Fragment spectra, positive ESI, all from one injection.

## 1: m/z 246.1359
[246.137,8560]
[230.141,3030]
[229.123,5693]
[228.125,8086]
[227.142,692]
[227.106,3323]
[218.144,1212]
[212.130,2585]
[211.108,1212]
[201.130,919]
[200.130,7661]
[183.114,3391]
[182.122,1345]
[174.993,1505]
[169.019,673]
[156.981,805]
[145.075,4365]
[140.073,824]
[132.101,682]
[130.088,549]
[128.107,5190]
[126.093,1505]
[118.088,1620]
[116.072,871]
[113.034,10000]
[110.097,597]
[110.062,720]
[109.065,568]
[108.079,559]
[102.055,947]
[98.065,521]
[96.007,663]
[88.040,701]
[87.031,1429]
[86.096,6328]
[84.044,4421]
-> The ion is C11H20NO5+. This scan alone may not settle the call. RT = 33 s

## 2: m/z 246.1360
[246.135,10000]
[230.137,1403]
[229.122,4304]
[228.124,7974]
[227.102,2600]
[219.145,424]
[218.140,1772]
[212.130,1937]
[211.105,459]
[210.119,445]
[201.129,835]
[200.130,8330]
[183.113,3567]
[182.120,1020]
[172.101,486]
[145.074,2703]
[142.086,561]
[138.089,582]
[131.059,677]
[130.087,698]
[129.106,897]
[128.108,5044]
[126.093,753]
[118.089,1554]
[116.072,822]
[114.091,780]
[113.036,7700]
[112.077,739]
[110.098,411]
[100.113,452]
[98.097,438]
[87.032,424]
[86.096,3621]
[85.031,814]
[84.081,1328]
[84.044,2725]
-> The ion is C11H20NO5+. This scan alone may not settle the call. RT = 34 s

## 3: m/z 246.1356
[246.135,10000] <C11H20NO5+ (precursor)>
[230.140,1780]
[229.123,2725]
[228.124,6631] <C11H18NO4+ (H2O lost)>
[227.104,1373]
[218.139,2405] <C10H20NO4+ (CO lost)>
[212.133,821]
[210.117,545]
[201.132,447]
[200.129,6655] <C10H18NO3+ (CH2O2 lost)>
[184.108,283]
[183.114,1646]
[182.118,552] <C10H16NO2+ (CH2O2 + H2O lost)>
[181.100,316]
[172.099,483]
[164.107,331] <C10H14NO+ (CH6O4 lost)>
[145.076,1697]
[144.103,508] <C7H14NO2+>
[142.086,607]
[138.093,701]
[132.104,352] <C6H14NO2+>
[130.090,617]
[129.108,654]
[129.052,345]
[128.108,2979] <C7H14NO+>
[126.092,799] <C7H12NO+>
[118.086,1300] <C5H12NO2+>
[116.070,843]
[114.091,981]
[113.035,5132]
[102.094,280]
[102.059,298]
[87.032,858]
[86.096,3276] <C5H12N+>
[84.083,385]
[84.046,977]
-> C11H20NO5+; most likely C11H19NO5 as [M+H]+. No structure assigned. This scan alone may not settle the call. RT = 34 s

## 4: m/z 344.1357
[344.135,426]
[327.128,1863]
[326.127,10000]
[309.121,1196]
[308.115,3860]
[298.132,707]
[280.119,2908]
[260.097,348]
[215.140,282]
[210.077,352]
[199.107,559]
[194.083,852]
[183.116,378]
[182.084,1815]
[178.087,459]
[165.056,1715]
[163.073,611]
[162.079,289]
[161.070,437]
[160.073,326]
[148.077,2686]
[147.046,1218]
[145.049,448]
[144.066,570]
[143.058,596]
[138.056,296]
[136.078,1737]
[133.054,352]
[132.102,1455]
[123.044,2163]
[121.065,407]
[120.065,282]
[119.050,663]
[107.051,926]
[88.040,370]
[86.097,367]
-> The ion is C15H22NO8+. This scan alone may not settle the call. RT = 35 s

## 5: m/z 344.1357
[342.160,376]
[328.133,504]
[327.130,1553]
[326.125,10000] <C15H20NO7+ (H2O lost)>
[309.117,652]
[308.114,4539] <C15H18NO6+ (2 H2O lost)>
[298.128,880]
[280.122,3196]
[262.106,446]
[260.093,784] <C14H14NO4+ (CH8O4 lost)>
[208.102,429]
[202.084,396]
[194.082,1407] <C10H12NO3+>
[182.084,1123]
[178.088,475] <C10H12NO2+>
[166.058,541]
[165.054,1281]
[163.075,830]
[162.076,417] <C6H12NO4+>
[148.076,1602] <C9H10NO+>
[147.043,693]
[144.065,925]
[143.058,417]
[138.055,400]
[136.076,2520] <C8H10NO+>
[132.105,834]
[123.044,2708] <C7H7O2+>
[121.063,458]
[119.050,1148] <C8H7O+>
[112.037,367]
[107.052,458]
[105.036,809]
[99.044,380]
[97.027,388]
[95.049,636] <C6H7O+>
[85.029,706] <C4H5O2+>
-> [M+H]+ of C15H21NO8; probably N-Fructosyl tyrosine, O=C(O)C(Cc1ccc(O)cc1)NCC1(O)OC(CO)C(O)C1O or a near isomer. Likely class: Carboxylic acids and derivatives. RT = 35 s.
Candidates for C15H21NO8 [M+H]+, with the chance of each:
  N-(1-deoxy-fructopyranos-1-yl)-tyrosine betaine, O=C(O)C(Cc1ccc(O)cc1)NCC1(O)OCC(O)C(O)C1O 0.18
  N-Fructosyl tyrosine, O=C(O)C(Cc1ccc(O)cc1)NCC1(O)OC(CO)C(O)C1O 0.17
  O=C(O)C(Cc1ccc(O)cc1)NCC(=O)C(O)C(O)C(O)CO 0.03
  something else 0.62

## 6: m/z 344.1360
[327.128,1898]
[326.127,10000] <C15H20NO7+ (H2O lost)>
[309.116,433]
[308.114,3613] <C15H18NO6+ (2 H2O lost)>
[298.137,518]
[280.120,3083] <C14H18NO5+ (CH2O2 + H2O lost)>
[262.110,514] <C14H16NO4+ (CH6O4 lost)>
[260.093,764] <C14H14NO4+ (CH8O4 lost)>
[220.099,463] <C12H14NO3+>
[194.085,433]
[184.078,365]
[183.112,497]
[182.083,1436] <C9H12NO3+>
[166.060,344]
[165.055,1792] <C9H9O3+>
[163.078,391]
[160.077,582] <C10H10NO+>
[148.077,2131] <C9H10NO+>
[147.044,807] <C9H7O2+>
[146.059,467]
[136.077,1987] <C8H10NO+>
[135.069,344]
[132.102,378]
[132.086,429]
[127.038,828]
[123.045,2310] <C7H7O2+>
[121.067,671]
[119.049,1873] <C8H7O+>
[115.035,374]
[107.050,1456] <C7H7O+>
[103.056,433]
[97.028,454] <C5H5O2+>
[95.050,488] <C6H7O+>
[87.032,352]
[85.031,370]
[81.038,403]
-> [M+H]+ of C15H21NO8; probably N-Fructosyl tyrosine, O=C(O)C(Cc1ccc(O)cc1)NCC1(O)OC(CO)C(O)C1O or a near isomer. Likely class: Carboxylic acids and derivatives. RT = 36 s.
Candidates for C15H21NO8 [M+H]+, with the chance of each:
  N-(1-deoxy-fructopyranos-1-yl)-tyrosine betaine, O=C(O)C(Cc1ccc(O)cc1)NCC1(O)OCC(O)C(O)C1O 0.18
  N-Fructosyl tyrosine, O=C(O)C(Cc1ccc(O)cc1)NCC1(O)OC(CO)C(O)C1O 0.17
  O=C(O)C(Cc1ccc(O)cc1)NCC(=O)C(O)C(O)C(O)CO 0.03
  something else 0.62

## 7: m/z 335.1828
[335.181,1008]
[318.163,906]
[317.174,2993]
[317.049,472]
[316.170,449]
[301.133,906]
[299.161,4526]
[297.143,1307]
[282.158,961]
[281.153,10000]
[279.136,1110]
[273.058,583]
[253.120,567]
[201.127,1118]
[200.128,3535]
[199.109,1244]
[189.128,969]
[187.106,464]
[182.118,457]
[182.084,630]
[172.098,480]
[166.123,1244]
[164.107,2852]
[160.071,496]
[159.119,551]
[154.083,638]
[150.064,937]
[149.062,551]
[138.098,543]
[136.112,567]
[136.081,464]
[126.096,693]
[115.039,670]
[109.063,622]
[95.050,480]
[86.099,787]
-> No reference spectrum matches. No formula scored well. Neutral losses: H2O to 317.174, 2 H2O to 299.161. Fragments with one fitting formula: 159.119 C12H15+. RT = 37 s

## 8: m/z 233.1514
[233.151,898] <C10H21N2O4+ (precursor)>
[216.127,261]
[214.112,459]
[209.008,439]
[208.974,551]
[207.036,251]
[206.993,328]
[199.027,261]
[196.100,637]
[193.040,575]
[193.012,406]
[192.001,256]
[191.001,275]
[190.966,565]
[190.909,241]
[188.111,299]
[175.992,241]
[174.993,483]
[162.970,1299]
[159.013,299]
[158.088,266]
[144.956,1217]
[133.060,343]
[131.974,536]
[128.112,246]
[128.071,468] <C6H10NO2+>
[120.070,908]
[119.005,285]
[116.967,473]
[114.054,309]
[102.055,536] <C4H8NO2+>
[100.968,401]
[87.099,657]
[86.097,10000] <C5H12N+>
[86.062,632] <C4H8NO+>
[84.961,889]
-> C10H21N2O4+; most likely C10H20N2O4 as [M+H]+. No structure assigned. Likely class: Carboxylic acids and derivatives. RT = 38 s.
Candidates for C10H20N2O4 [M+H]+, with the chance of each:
  CCC(C)C(N)C(=O)NC(CCO)C(=O)O (in silico) 0.11
  Ile-Thr, CCC(C)C(N)C(=O)NC(C(=O)O)C(C)O 0.03
  something else 0.86

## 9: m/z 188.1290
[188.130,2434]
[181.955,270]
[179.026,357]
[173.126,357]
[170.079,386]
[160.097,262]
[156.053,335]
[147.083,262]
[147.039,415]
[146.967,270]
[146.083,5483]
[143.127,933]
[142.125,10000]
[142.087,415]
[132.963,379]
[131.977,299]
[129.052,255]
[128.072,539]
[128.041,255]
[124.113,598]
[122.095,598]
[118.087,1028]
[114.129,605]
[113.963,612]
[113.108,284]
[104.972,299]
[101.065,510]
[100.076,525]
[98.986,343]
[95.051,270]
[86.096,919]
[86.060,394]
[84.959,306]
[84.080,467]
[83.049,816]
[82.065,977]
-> The ion is C9H18NO3+. This scan alone may not settle the call. RT = 38 s

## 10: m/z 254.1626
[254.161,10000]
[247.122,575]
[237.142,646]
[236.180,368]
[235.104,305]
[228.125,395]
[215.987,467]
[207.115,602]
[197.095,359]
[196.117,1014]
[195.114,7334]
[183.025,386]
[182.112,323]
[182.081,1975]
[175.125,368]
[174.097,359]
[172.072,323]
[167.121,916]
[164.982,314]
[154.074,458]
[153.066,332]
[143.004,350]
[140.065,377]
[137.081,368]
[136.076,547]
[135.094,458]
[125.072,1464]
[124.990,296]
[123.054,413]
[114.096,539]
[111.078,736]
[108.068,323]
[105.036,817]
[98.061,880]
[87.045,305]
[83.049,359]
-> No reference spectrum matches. Tentative formulas, best first: C11H20N5O2+ (score 0.16, explains 50%). Fragments with one fitting formula: 125.072 C6H9N2O+. RT = 38 s

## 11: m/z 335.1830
[333.168,757]
[317.171,5142] <C14H25N2O6+ (H2O lost)>
[316.902,688]
[316.135,804]
[300.169,1702] <C14H24N2O5+•>
[299.164,2296]
[297.147,1632]
[282.154,2332]
[281.154,10000]
[253.118,769]
[206.113,676]
[200.129,4639] <C10H18NO3+>
[189.125,1282] <C8H17N2O3+>
[189.101,746]
[187.111,1561]
[184.130,757]
[183.123,874]
[172.098,2156] <C8H14NO3+>
[166.123,1609] <C10H16NO+>
[164.108,5049] <C10H14NO+>
[159.114,1364] <C7H15N2O2+>
[150.065,1294]
[149.058,1643]
[147.093,746] <C9H11N2+>
[145.072,967]
[136.077,1620] <C8H10NO+>
[127.090,839]
[126.092,1865] <C7H12NO+>
[119.087,1201] <C9H11+>
[114.054,874]
[95.051,1282]
[84.082,699]
[84.047,641]
[83.049,816] <C5H7O+>
[82.066,862] <C5H8N+>
[81.035,641] <C5H5O+>
-> Best ion formula, uncertain: C14H27N2O7+. Another ion of the same compound would help confirm this. RT = 39 s

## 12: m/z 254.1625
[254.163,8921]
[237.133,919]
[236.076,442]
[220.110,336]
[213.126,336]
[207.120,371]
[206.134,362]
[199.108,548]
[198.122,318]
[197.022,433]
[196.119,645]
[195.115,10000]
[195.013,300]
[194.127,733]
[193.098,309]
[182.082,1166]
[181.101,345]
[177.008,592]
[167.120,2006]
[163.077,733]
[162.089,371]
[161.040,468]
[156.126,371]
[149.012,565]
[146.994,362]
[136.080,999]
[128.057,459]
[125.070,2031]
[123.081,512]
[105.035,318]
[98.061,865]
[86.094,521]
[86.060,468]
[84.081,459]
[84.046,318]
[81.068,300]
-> Best ion formula, uncertain: C10H24NO6+. The call may need more than this one scan. Much of the strong signal is not assigned to this ion. RT = 39 s

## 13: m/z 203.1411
[203.141,1840] <C9H19N2O3+ (precursor)>
[188.088,1798]
[186.115,547]
[185.091,399]
[184.095,536]
[179.977,442]
[177.046,505]
[175.122,589]
[169.053,631]
[166.097,484]
[161.010,515]
[159.972,1104]
[149.010,358]
[148.024,347]
[146.080,1598]
[145.050,389]
[144.085,421]
[142.089,463]
[141.961,484]
[141.095,399]
[136.959,988]
[136.078,557]
[128.076,358]
[127.039,389]
[123.082,452]
[120.084,515]
[118.941,463]
[117.933,378]
[115.053,337]
[113.105,410]
[112.009,378]
[103.040,484] <C4H7O3+>
[102.975,505]
[86.097,10000] <C5H12N+>
[85.047,421]
[84.084,410]
-> C9H19N2O3+; most likely C9H18N2O3 as [M+H]+. No structure assigned. This scan alone may not settle the call. RT = 39 s.
Candidates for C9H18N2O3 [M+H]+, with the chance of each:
  Leu-ala, CC(C)CC(N)C(=O)NC(C)C(=O)O 0.13
  Ala-Ile, CCC(C)C(NC(=O)C(C)N)C(=O)O 0.03
  something else 0.84

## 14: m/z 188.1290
[188.129,2776] <C9H18NO3+ (precursor)>
[170.081,439]
[160.098,354]
[147.116,452]
[146.083,4241]
[143.127,409]
[142.963,290]
[142.123,10000] <C8H16NO+ (CH2O2 lost)>
[141.105,405]
[131.977,324]
[130.088,418]
[129.051,251]
[128.071,818] <C6H10NO2+ (C3H8O lost)>
[124.113,473] <C8H14N+ (CH2O2 + H2O lost)>
[123.120,239]
[118.090,396]
[109.094,222]
[100.076,580] <C5H10NO+ (C4H8O2 lost)>
[96.044,205]
[88.041,260]
[86.097,1143] <C5H12N+>
[86.062,298]
[84.959,409]
[83.050,414] <C5H7O+>
[82.066,303]
-> C9H18NO3+; most likely C9H17NO3 as [M+H]+. No structure assigned. Likely class: Carboxylic acids and derivatives. This scan alone may not settle the call. RT = 40 s

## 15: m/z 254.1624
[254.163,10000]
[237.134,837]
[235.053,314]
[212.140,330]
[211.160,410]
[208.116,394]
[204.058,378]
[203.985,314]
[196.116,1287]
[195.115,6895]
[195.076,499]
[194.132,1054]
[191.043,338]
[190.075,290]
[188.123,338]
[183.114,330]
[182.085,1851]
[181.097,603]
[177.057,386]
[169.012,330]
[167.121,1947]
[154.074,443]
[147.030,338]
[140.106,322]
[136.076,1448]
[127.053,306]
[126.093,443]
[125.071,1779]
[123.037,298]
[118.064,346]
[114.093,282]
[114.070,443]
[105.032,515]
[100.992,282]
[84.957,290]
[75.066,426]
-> Best ion formula, uncertain: C10H24NO6+. The call may need more than this one scan. Much of the strong signal is not assigned to this ion. RT = 40 s

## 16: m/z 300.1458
[300.145,1301] <C14H22NO6+ (precursor)>
[298.124,615]
[283.138,2031]
[282.134,10000]
[281.155,501]
[273.035,572]
[265.131,501]
[238.003,715]
[218.113,472]
[212.073,544]
[205.102,629]
[204.997,501]
[183.110,458]
[179.024,615]
[167.976,486]
[165.124,486]
[160.954,544]
[157.100,501]
[150.096,701]
[142.124,458] <C8H16NO+>
[136.071,629]
[128.106,987]
[124.008,472]
[123.121,472]
[122.113,658]
[122.066,472]
[121.065,10000] <C8H9O+>
[116.070,673]
[110.073,2089]
[109.076,544]
[101.059,544] <C5H9O2+>
[98.063,615]
[93.065,887]
[86.095,916]
[84.043,458]
[82.065,1044] <C5H8N+>
-> C14H22NO6+; most likely C14H21NO6 as [M+H]+. No structure assigned. This scan alone may not settle the call. RT = 40 s

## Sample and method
Species: Homo sapiens
Mass spectrometer: maXis
Preparation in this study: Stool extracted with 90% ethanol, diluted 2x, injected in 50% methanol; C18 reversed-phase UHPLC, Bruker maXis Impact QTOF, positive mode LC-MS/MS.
Sample: treatment: antibiotic use: Never; cesarean delivery: No; extract: 90% ethanol; clinical group: rotavirus vaccine responder; material: stool
Dataset: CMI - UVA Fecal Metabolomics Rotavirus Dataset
